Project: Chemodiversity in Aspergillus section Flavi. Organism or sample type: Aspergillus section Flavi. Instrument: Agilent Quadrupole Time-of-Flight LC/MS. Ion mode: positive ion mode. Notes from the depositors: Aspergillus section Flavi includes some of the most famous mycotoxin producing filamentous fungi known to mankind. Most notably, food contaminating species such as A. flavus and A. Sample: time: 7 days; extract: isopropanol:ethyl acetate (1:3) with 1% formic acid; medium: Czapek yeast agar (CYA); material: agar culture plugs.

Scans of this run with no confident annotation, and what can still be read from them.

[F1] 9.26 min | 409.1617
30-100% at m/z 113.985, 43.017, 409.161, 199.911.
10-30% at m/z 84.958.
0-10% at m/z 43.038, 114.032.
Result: Best ion formula, uncertain: C22H26NaO6+. This scan alone may not settle the call.

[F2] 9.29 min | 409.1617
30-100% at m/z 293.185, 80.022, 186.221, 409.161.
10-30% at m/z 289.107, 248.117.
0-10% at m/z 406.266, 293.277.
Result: Best ion formula, uncertain: C22H26NaO6+. This scan alone may not settle the call.

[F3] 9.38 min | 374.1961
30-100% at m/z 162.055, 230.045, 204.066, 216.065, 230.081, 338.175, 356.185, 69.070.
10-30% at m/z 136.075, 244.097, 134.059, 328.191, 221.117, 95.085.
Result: [M+H]+ of C21H27NO5, probably CC=CCC(C)CC(C)C(O)=C1C(=O)NC(C(O)c2ccc(O)cc2)C1=O.
Possible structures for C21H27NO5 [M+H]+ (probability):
  CC=CCC(C)CC(C)C(O)=C1C(=O)NC(C(O)c2ccc(O)cc2)C1=O (0.72)
  not listed (0.28)
Peak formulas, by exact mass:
  69.070 C5H9+
  95.085 C7H11+
  134.059 C8H8NO+
  136.075 C8H10NO+ tyrosine immonium
  162.055 C9H8NO2+
  204.066 C11H10NO3+
  216.065 C12H10NO3+
  221.117 C13H17O3+
  230.045 C12H8NO4+
  230.081 C13H12NO3+
  244.097 C14H14NO3+
  328.191 C20H26NO3+ (loss of CH2O2)
  338.175 C21H24NO3+ (loss of 2 H2O)
  356.185 C21H26NO4+ (loss of H2O)

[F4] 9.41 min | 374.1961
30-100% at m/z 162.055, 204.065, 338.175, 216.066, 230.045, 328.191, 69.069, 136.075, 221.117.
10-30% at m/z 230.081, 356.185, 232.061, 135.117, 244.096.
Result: [M+H]+ of C21H27NO5, probably CC=CCC(C)CC(C)C(O)=C1C(=O)NC(C(O)c2ccc(O)cc2)C1=O.
Possible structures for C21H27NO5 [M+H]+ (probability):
  CC=CCC(C)CC(C)C(O)=C1C(=O)NC(C(O)c2ccc(O)cc2)C1=O (0.72)
  not listed (0.28)
Peak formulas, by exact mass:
  69.069 C5H9+
  135.117 C10H15+
  136.075 C8H10NO+ tyrosine immonium
  162.055 C9H8NO2+
  204.065 C11H10NO3+
  216.066 C12H10NO3+
  221.117 C13H17O3+
  230.045 C12H8NO4+
  230.081 C13H12NO3+
  244.096 C14H14NO3+
  328.191 C20H26NO3+ (loss of CH2O2)
  338.175 C21H24NO3+ (loss of 2 H2O)
  356.185 C21H26NO4+ (loss of H2O)

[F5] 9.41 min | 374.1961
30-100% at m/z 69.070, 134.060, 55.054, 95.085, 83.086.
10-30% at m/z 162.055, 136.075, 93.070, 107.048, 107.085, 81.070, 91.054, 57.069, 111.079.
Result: Tentatively CC=CCC(C)CC(C)C(O)=C1C(=O)NC(C(O)c2ccc(O)cc2)C1=O or a related isomer (C21H27NO5, [M+H]+).
Possible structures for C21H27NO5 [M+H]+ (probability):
  CC=CCC(C)CC(C)C(O)=C1C(=O)NC(C(O)c2ccc(O)cc2)C1=O (0.42)
  O=C(O)CCCCCCCCCCC1=NC(=Cc2ccc(O)cc2)C(=O)O1 (in silico) (0.07)
  not listed (0.51)
Peak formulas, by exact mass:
  55.054 C4H7+
  57.069 C4H9+
  69.070 C5H9+
  81.070 C6H9+
  83.086 C6H11+
  91.054 C7H7+
  93.070 C7H9+
  95.085 C7H11+
  107.048 C7H7O+
  107.085 C8H11+
  134.060 C8H8NO+
  136.075 C8H10NO+
  162.055 C9H8NO2+

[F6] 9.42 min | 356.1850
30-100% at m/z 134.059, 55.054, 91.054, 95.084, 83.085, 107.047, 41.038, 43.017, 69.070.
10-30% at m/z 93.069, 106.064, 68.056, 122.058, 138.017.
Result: Best ion formula, uncertain: C21H26NO4+.
Peak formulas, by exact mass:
  41.038 C3H5+
  43.017 C2H3O+
  55.054 C4H7+
  69.070 C5H9+
  83.085 C6H11+
  91.054 C7H7+
  93.069 C7H9+
  95.084 C7H11+
  134.059 C8H8NO+

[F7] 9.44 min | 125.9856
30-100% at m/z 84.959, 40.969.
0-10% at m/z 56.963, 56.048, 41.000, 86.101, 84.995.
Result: Likely inorganic or metal-containing ion.

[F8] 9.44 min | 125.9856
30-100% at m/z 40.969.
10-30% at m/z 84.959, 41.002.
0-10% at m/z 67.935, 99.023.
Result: Likely inorganic or metal-containing ion.

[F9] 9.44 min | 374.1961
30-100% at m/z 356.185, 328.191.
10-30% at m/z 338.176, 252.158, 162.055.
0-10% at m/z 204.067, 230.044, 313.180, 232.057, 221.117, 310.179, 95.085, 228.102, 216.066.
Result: [M+H]+ of C21H27NO5, probably CC=CCC(C)CC(C)C(O)=C1C(=O)NC(C(O)c2ccc(O)cc2)C1=O.
Possible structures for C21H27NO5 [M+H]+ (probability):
  CC=CCC(C)CC(C)C(O)=C1C(=O)NC(C(O)c2ccc(O)cc2)C1=O (0.82)
  not listed (0.18)
Peak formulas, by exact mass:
  162.055 C9H8NO2+
  221.117 C13H17O3+
  230.044 C12H8NO4+
  252.158 C14H22NO3+
  310.179 C20H24NO2+ (loss of CH2O2 + H2O)
  313.180 C20H25O3+ (loss of CH3NO2)
  328.191 C20H26NO3+ (loss of CH2O2)
  338.176 C21H24NO3+ (loss of 2 H2O)
  356.185 C21H26NO4+ (loss of H2O)

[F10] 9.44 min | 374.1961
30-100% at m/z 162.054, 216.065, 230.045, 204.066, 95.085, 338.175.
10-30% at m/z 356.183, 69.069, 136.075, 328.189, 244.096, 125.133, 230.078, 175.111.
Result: [M+H]+ of C21H27NO5, probably CC=CCC(C)CC(C)C(O)=C1C(=O)NC(C(O)c2ccc(O)cc2)C1=O.
Possible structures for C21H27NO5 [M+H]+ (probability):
  CC=CCC(C)CC(C)C(O)=C1C(=O)NC(C(O)c2ccc(O)cc2)C1=O (0.71)
  not listed (0.29)
Peak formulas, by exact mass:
  69.069 C5H9+
  95.085 C7H11+
  125.133 C9H17+
  136.075 C8H10NO+ tyrosine immonium
  162.054 C9H8NO2+
  175.111 C12H15O+
  204.066 C11H10NO3+
  216.065 C12H10NO3+
  230.045 C12H8NO4+
  244.096 C14H14NO3+
  328.189 C20H26NO3+ (loss of CH2O2)
  338.175 C21H24NO3+ (loss of 2 H2O)

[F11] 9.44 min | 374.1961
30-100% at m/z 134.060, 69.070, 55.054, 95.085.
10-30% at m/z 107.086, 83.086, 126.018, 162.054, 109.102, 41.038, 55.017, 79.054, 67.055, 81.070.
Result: Tentatively CC=CCC(C)CC(C)C(O)=C1C(=O)NC(C(O)c2ccc(O)cc2)C1=O or a related isomer (C21H27NO5, [M+H]+).
Possible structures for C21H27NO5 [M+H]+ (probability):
  CC=CCC(C)CC(C)C(O)=C1C(=O)NC(C(O)c2ccc(O)cc2)C1=O (0.42)
  O=C(O)CCCCCCCCCCC1=NC(=Cc2ccc(O)cc2)C(=O)O1 (in silico) (0.07)
  not listed (0.51)
Peak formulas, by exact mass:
  41.038 C3H5+
  55.017 C3H3O+
  55.054 C4H7+
  67.055 C5H7+
  69.070 C5H9+
  79.054 C6H7+
  81.070 C6H9+
  83.086 C6H11+
  95.085 C7H11+
  107.086 C8H11+
  109.102 C8H13+
  126.018 C5H4NO3+
  134.060 C8H8NO+
  162.054 C9H8NO2+

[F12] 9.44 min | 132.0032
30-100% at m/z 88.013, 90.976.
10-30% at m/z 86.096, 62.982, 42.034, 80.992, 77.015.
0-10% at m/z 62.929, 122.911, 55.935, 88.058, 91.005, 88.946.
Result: Likely inorganic or metal-containing ion. This scan alone may not settle the call.

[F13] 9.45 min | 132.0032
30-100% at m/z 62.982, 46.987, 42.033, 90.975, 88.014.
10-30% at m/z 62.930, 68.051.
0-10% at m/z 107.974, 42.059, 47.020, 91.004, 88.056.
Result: Likely inorganic or metal-containing ion.

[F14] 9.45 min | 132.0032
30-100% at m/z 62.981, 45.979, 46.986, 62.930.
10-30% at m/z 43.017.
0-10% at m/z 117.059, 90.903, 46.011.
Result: Likely inorganic or metal-containing ion.

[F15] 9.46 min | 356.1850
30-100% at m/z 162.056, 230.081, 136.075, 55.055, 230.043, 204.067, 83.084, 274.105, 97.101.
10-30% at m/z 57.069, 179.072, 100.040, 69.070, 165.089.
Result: Composition C21H26NO4+; not identified further.

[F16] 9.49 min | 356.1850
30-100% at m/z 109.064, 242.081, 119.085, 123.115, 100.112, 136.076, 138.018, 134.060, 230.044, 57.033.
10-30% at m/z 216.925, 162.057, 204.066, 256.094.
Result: Best ion formula, uncertain: C21H26NO4+.
Peak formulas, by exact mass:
  57.033 C3H5O+
  100.112 C6H14N+
  109.064 C7H9O+
  119.085 C9H11+
  134.060 C8H8NO+
  136.076 C8H10NO+
  138.018 C6H4NO3+
  230.044 C12H8NO4+
  242.081 C14H12NO3+

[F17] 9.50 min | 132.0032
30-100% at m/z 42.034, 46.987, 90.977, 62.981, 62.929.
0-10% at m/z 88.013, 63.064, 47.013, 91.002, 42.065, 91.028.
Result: Likely inorganic or metal-containing ion.

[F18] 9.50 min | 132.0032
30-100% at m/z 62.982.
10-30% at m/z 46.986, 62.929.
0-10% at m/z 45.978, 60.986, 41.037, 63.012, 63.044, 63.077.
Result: Likely inorganic or metal-containing ion.

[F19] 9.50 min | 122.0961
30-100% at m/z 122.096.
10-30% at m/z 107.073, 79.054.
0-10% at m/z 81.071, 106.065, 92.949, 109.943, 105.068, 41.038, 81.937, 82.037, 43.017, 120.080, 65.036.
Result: Composition C8H12N+; not identified further. This scan alone may not settle the call.
Peak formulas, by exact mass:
  41.038 C3H5+ (loss of C5H7N)
  79.054 C6H7+ (loss of C2H5N)
  106.065 C7H8N+ (loss of CH4)
  107.073 C7H9N+•
  122.096 C8H12N+ (precursor)

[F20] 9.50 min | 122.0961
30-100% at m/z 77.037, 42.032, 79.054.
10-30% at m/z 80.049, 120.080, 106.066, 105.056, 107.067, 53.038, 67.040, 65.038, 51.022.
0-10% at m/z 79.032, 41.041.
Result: Composition C8H12N+; not identified further. This scan alone may not settle the call.

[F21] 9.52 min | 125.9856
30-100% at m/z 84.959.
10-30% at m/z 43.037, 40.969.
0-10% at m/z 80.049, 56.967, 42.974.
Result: Likely inorganic or metal-containing ion.

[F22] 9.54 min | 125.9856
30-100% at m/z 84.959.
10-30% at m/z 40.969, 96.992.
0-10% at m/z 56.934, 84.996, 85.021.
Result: Likely inorganic or metal-containing ion.

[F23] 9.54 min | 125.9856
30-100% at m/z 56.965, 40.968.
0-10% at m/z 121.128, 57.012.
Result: Likely inorganic or metal-containing ion.

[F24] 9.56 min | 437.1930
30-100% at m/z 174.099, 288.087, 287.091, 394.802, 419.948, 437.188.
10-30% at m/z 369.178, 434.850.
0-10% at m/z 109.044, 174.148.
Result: Best ion formula, uncertain: C24H30NaO6+. This scan alone may not settle the call. Much of the strong signal is not assigned to this ion.

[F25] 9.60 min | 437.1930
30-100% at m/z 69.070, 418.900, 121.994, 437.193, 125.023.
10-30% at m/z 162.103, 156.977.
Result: Best ion formula, uncertain: C24H30NaO6+. This scan alone may not settle the call.
Peak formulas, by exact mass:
  69.070 C5H9+
  125.023 C6H5O3+
  162.103 C11H14O+•
  437.193 C24H30NaO6+ (precursor)

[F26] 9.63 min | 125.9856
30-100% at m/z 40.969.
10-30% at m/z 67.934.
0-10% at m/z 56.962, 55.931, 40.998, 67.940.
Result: Likely inorganic or metal-containing ion.

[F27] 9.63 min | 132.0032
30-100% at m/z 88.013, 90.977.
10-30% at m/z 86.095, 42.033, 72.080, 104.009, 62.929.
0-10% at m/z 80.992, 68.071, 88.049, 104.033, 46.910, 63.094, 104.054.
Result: Likely inorganic or metal-containing ion. This scan alone may not settle the call.

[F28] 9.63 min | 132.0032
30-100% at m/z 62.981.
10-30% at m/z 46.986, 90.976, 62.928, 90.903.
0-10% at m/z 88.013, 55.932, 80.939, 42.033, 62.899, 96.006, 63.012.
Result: Likely inorganic or metal-containing ion.

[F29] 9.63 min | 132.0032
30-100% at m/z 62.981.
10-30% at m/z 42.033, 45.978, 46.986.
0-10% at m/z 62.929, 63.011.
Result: Likely inorganic or metal-containing ion.
